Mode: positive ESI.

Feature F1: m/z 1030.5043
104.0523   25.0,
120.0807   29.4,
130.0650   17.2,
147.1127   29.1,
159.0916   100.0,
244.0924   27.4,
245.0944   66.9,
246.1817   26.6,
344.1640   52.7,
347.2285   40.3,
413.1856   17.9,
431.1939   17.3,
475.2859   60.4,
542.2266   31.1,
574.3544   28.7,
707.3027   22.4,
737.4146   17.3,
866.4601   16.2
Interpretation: Fragments with one fitting formula: 130.0650 C9H8N+, 120.0807 C8H10N+. Commonly read as 130.0650 (indole methylene), 120.0807 (phenylalanine immonium), though other structures fit. tR 7.0 min.

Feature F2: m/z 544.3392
125.0016   17.2,
159.0640   3.4,
183.9747   3.7,
184.0727   100.0 (C5H15NO4P+),
185.0755   10.7
Interpretation: Probably LPC 20:4, C28H50NO7P, as [M+H]+. Confidence 0.74. tR 8.5 min.

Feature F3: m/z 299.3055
97.9893   7.0,
121.9526   6.9,
154.9993   7.3,
160.0105   7.9,
160.0860   6.6,
171.0312   6.6,
172.9211   6.6,
174.8976   8.0,
184.0722   11.0,
189.8655   10.3,
194.0184   8.0,
199.9302   7.5,
210.8827   8.5,
216.9119   7.3,
225.8846   15.4,
230.8732   7.5,
282.2787   100.0 (C18H36NO+ loss of NH3),
283.2784   30.8
Interpretation: [M+H]+ of C18H38N2O; a weak lead is N-(4-aminobutyl)tetradecanamide, CCCCCCCCCCCCCC(=O)NCCCCN or something close to it. Confidence 0.61. tR 8.4 min.
Candidates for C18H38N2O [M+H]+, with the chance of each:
  0.08 N-(2-aminoethyl)hexadecanamide, CCCCCCCCCCCCCCCC(=O)NCCN
  0.05 N-(4-aminobutyl)tetradecanamide, CCCCCCCCCCCCCC(=O)NCCCCN
  0.87 not listed

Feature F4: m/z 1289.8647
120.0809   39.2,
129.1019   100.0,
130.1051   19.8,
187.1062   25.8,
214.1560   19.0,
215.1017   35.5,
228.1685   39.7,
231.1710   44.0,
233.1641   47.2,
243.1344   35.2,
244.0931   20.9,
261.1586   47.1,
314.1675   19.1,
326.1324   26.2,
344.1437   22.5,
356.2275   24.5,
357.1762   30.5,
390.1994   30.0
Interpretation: Fragments with one fitting formula: 120.0809 C8H10N+. Commonly read as 120.0809 (phenylalanine immonium), though other structures fit. tR 6.6 min.

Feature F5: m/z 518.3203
99.0449   10.4 (C5H7O2+),
104.1073   43.0 (C5H14NO+),
106.1103   9.9,
110.1031   10.5,
138.0898   11.1,
144.0127   11.5,
146.9817   22.2 (C2H5NaO4P+),
184.0699   24.0,
256.9170   9.6,
313.2778   18.1,
314.2735   11.4,
345.8415   10.8,
349.9383   10.7,
433.2315   14.9 (C19H39NaO7P+ loss of C5H11N),
451.2573   9.8,
459.2473   100.0 (C21H41NaO7P+ loss of C3H9N),
460.2510   39.2,
518.3157   10.4 (C24H50NNaO7P+ precursor)
Interpretation: Tentatively the lipid LPC 16:0 (C24H50NO7P, [M+Na]+). Confidence 0.67. tR 8.7 min.

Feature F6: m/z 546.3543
104.1061   10.5 (C5H14NO+),
125.0006   5.8 (C2H6O4P+),
146.9841   4.2 (C4H4O4P+),
147.0037   3.9,
184.0730   100.0 (C5H15NO4P+),
185.0768   5.8,
258.1035   4.5,
339.2908   5.5 (C21H39O3+),
458.2470   3.1,
485.2654   5.3,
529.3418   3.6,
546.3514   12.9 (C28H53NO7P+ precursor)
Interpretation: Likely formula C28H52NO7P ([M+H]+, ion C28H53NO7P+). Likely class: Glycerophospholipids. Confidence 0.94. tR 8.8 min.

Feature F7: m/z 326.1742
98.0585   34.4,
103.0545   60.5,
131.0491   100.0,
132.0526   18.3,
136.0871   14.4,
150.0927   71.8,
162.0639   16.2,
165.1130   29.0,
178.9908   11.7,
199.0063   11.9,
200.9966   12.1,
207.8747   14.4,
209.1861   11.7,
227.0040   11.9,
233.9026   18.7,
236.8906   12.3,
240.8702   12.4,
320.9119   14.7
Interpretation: Likely formula C20H23NO3 ([M+H]+, ion C20H24NO3+). tR 8.3 min.

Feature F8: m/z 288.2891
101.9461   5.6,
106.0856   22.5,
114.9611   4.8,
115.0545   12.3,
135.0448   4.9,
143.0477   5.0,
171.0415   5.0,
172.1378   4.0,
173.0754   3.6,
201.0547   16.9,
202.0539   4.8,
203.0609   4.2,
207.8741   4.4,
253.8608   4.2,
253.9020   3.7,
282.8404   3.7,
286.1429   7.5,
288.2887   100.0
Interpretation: Tentative composition C17H38NO2+. tR 7.3 min.

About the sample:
Organism or sample type: Homo sapiens
Mass spectrometer: maXis
Run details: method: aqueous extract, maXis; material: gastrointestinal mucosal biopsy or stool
Data set: Human dataset
